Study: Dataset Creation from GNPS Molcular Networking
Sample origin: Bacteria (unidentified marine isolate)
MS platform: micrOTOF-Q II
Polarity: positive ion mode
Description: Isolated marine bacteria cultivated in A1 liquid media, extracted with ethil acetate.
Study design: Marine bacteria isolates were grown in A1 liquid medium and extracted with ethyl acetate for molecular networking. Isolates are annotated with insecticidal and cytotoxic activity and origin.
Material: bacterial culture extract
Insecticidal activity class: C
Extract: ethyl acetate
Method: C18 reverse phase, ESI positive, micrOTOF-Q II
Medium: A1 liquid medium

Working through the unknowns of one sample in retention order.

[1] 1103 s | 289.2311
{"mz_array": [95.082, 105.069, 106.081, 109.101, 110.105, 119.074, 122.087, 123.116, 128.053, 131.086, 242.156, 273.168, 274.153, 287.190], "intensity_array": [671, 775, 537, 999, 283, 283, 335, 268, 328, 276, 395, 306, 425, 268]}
No confident formula. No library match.

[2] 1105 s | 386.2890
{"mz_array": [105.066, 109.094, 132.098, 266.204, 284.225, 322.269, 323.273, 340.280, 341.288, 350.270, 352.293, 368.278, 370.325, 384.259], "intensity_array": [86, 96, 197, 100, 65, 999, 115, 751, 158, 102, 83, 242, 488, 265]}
Tentative composition C21H40NO5+. Confidence 0.58.
Peak assignments: 368.278: C21H38NO4+ loss of H2O; 350.270: C21H36NO3+ loss of 2 H2O; 340.280: C20H38NO3+ loss of CH2O2; 322.269: C20H36NO2+ loss of CH2O2 + H2O

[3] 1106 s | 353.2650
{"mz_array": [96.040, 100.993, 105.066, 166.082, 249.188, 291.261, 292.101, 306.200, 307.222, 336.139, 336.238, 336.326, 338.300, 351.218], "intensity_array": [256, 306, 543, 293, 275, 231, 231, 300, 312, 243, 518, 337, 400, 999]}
Mass differences fit NH3 to 336.238, C2H6O to 307.222. No confident formula. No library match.
